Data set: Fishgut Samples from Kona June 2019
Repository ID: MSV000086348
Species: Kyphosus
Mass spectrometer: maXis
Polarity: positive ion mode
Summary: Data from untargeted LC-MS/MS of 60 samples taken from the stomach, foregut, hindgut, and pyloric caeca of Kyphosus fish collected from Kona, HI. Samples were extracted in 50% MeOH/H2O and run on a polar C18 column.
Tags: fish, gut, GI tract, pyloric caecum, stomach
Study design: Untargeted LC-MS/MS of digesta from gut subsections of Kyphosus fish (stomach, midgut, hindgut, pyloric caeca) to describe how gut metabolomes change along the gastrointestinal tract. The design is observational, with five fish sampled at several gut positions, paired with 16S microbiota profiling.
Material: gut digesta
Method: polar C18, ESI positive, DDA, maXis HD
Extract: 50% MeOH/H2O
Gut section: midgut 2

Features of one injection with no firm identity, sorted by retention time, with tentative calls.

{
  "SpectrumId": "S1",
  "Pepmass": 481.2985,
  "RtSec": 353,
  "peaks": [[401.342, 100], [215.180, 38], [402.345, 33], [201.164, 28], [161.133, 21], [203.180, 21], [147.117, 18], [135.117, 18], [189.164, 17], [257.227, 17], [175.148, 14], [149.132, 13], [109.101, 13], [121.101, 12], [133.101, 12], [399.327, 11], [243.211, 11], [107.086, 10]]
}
Neutral losses: SO3 to 401.342. Fragments: 401.342 C27H45O2+, 215.180 C16H23+, 203.180 C15H23+, 201.164 C15H21+, 161.133 C12H17+, 147.117 C11H15+. C27H45O5S+; most likely C27H48O7S as [M+H-2H2O]+. No structure assigned. Confidence 0.82.

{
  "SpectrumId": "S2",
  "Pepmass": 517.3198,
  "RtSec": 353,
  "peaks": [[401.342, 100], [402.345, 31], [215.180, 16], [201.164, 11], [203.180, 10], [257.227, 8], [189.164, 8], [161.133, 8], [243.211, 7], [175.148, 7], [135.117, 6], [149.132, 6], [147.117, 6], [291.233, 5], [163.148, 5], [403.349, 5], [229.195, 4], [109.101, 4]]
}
Fragment formulas: 257.227 C19H29+, 215.180 C16H23+, 203.180 C15H23+, 201.164 C15H21+, 189.164 C14H21+, 161.133 C12H17+. C27H49O7S+; most likely C27H48O7S as [M+H]+. No structure assigned.

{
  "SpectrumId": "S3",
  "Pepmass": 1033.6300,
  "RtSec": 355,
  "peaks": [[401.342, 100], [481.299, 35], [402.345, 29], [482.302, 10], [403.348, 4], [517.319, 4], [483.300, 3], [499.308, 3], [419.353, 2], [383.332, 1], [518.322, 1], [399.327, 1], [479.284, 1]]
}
Assigned ions: 481.299 C27H45O5S+, 401.342 C27H45O2+. Best ion formula, uncertain: C54H97O14S2+. Class: Steroids and steroid derivatives. Confidence 0.74.

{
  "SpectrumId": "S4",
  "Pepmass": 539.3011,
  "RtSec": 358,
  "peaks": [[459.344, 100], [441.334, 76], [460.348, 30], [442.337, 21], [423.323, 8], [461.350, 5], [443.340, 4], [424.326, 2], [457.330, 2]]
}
Neutral losses: SO3 to 459.344. Main product ions: 459.344 C27H48NaO4+, 441.334 C27H46NaO3+. C27H48NaO7S+; most likely C27H48O7S as [M+Na]+. No structure assigned. Confidence 0.87.

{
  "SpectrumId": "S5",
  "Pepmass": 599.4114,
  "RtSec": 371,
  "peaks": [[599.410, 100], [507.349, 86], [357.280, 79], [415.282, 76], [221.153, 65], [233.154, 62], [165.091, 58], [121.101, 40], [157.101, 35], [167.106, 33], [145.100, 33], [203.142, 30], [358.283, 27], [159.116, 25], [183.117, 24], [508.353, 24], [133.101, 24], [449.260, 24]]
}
Best ion formula, uncertain: C40H55O4+. A better scan would help confirm this. Confidence 0.77.

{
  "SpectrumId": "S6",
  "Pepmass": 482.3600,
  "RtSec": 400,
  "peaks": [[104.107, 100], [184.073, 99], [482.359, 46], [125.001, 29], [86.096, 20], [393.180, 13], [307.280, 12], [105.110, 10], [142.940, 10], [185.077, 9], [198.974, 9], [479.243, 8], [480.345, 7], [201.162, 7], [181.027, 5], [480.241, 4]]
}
Likely the lipid LPC O-16:0 (C24H52NO6P, [M+H]+). A better scan would help confirm this. Confidence 0.85.

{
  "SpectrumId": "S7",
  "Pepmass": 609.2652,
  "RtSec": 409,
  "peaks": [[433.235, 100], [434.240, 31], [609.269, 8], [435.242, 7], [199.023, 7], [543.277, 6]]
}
Neutral losses: C6H8O6 to 433.235. C32H42NaO10+; most likely C32H42O10 as [M+Na]+. No structure assigned. Confidence 0.88.

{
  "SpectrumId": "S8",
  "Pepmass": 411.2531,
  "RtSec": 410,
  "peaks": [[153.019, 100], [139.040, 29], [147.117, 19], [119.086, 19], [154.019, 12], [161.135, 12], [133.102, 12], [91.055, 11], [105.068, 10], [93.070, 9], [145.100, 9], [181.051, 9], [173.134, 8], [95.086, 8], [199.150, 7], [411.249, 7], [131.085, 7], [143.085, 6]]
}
Fragments: 153.019 C7H5O4+, 147.117 C11H15+, 139.040 C7H7O3+, 133.102 C10H13+, 119.086 C9H11+, 91.055 C7H7+. [M+H]+ of C26H34O4; a weak lead is CCC=CCC=CCC=CCC=CCC=CCCCC(=O)c1c(O)cc(O)cc1O or something close to it. Confidence 0.52.
Candidates, with the chance of each: CCC=CCC=CCC=CCC=CCC=CCCCC(=O)c1c(O)cc(O)cc1O as [M+H]+: 0.47; CCCC(O)CC=CCC=CCC=CCC=CCCCC(=O)c1c(O)cc(O)cc1O as [M+H-H2O]+: 0.03; other: 0.50

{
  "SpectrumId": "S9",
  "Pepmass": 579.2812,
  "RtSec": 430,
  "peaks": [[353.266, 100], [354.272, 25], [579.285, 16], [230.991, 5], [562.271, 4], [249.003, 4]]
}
Likely the lipid SQMG 16:0 (C25H48O11S, [M+Na]+). Confidence 0.74.

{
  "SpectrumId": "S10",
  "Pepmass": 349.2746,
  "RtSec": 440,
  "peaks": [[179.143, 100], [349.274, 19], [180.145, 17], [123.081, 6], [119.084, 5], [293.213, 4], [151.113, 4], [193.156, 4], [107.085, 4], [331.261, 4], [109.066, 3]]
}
C22H37O3+; most likely C22H36O3 as [M+H]+. No structure assigned. A better scan would help confirm this. Confidence 0.78.
Candidates for C22H36O3 [M+H]+, with the chance of each: CCCC=Cc1oc(CCCCCCCCCCC(=O)O)c(C)c1C: 0.30; other: 0.70

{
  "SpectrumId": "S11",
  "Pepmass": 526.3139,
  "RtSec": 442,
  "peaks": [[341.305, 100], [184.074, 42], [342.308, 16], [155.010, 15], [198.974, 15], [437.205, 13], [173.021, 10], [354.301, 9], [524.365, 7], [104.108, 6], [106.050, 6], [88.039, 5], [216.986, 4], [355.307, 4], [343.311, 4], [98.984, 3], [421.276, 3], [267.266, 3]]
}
Fragment formulas: 341.305 C21H41O3+, 184.074 C5H15NO4P+, 155.010 C3H8O5P+. A weak lead: LPS 18:0, C24H48NO9P, [M+H]+. Confidence 0.57.

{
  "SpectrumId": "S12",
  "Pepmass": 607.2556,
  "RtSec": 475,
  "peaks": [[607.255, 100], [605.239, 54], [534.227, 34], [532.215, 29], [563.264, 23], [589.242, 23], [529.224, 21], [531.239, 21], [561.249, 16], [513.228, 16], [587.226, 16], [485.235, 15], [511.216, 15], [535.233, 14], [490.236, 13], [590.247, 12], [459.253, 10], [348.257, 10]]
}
Neutral losses: CO2 to 563.264, CH2O2 to 561.249. Fragments: 563.264 C34H35N4O4+, 561.249 C34H33N4O4+, 531.239 C33H31N4O3+, 529.224 C33H29N4O3+. C35H35N4O6+; most likely C35H34N4O6 as [M+H]+. No structure assigned. Class: Tetrapyrroles and derivatives. Confidence 0.98.
Candidates for C35H34N4O6 [M+H]+, with the chance of each: C=Cc1c(C)c2cc3nc(cc4[nH]c(cc5nc(cc1[nH]2)C(C)=C5CCC(=O)O)c(C)c4C=CC(=O)O)C(CCC(=O)O)=C3C: 0.29; C=CC1=C(C)C2=NC1=CC1=NC(=CC3=NC(=C(CC(=O)OC)C4=NC(=C2)C(C)=C4CCC(=O)O)C(C(=O)O)=C3C)C(CC)=C1C (in silico): 0.05; other: 0.66

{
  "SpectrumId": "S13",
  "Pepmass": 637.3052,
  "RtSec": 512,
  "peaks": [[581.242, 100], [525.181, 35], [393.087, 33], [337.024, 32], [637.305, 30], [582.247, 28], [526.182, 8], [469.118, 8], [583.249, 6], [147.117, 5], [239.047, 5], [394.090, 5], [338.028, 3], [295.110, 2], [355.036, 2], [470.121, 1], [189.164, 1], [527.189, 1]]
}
Neutral losses: C4H8 to 581.242. Fragments: 581.242 C29H43O8P2+, 525.181 C25H35O8P2+. Best ion formula, uncertain: C33H51O8P2+. Confidence 0.58.
Candidates for C33H50O8P2 [M+H]+, with the chance of each: CC(C)(C)c1ccc(OP2(=O)OCC3(CO2)COP(=O)(Oc2ccc(C(C)(C)C)cc2C(C)(C)C)OC3)c(C(C)(C)C)c1: 0.47; other: 0.53

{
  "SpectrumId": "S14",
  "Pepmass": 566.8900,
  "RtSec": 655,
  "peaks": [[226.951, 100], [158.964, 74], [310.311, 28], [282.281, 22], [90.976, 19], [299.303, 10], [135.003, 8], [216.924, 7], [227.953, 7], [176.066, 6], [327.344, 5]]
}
Likely salt cluster ion: C8O8F12Na5+. Confidence 0.82.

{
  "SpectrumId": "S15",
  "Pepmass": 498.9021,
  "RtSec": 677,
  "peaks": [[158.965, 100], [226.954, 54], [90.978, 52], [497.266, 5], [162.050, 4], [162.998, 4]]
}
Likely salt cluster ion: C7H3O10F6Na6+. Confidence 0.96.

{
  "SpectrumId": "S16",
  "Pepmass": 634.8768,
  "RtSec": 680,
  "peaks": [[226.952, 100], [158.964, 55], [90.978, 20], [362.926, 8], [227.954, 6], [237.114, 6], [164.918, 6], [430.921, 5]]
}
Reads as inorganic or metal-containing ion. Confidence 0.80.

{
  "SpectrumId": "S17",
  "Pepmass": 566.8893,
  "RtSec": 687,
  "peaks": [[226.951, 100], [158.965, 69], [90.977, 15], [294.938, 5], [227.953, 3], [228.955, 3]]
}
Reads as inorganic or metal-containing ion. Confidence 0.80.

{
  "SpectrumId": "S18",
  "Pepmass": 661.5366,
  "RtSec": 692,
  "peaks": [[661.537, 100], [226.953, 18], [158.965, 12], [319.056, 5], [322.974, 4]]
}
Reads as inorganic or metal-containing ion. Confidence 0.65.

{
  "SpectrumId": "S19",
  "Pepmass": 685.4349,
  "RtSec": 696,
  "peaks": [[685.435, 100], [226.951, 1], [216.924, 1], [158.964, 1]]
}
Best ion formula, uncertain: C42H63NaO4P+. This ion alone may not settle the call.

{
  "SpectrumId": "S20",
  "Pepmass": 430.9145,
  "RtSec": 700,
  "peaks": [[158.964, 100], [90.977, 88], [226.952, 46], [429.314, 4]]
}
Likely salt cluster ion: C6H6O12Na7+. Confidence 0.84.

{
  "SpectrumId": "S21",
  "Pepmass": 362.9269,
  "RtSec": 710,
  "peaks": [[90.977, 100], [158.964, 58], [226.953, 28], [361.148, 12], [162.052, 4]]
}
Reads as inorganic or metal-containing ion. Confidence 0.80.

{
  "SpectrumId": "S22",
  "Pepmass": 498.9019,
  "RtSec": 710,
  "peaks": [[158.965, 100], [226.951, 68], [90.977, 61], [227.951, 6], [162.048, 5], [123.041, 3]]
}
Likely salt cluster ion: C7H3O10F6Na6+. Confidence 0.96.

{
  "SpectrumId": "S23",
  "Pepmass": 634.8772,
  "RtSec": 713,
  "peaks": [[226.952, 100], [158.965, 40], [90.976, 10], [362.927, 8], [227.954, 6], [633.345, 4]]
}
Reads as inorganic or metal-containing ion. Confidence 0.80.

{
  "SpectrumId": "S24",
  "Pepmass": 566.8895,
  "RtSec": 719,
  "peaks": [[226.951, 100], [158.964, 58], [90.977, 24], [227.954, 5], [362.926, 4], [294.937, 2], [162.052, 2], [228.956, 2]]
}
Reads as inorganic or metal-containing ion. Confidence 0.80.

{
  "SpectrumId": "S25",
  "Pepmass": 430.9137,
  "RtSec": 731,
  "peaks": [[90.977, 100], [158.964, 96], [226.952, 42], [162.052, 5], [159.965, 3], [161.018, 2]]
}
Likely salt cluster ion: C6H6O12Na7+. Confidence 0.84.
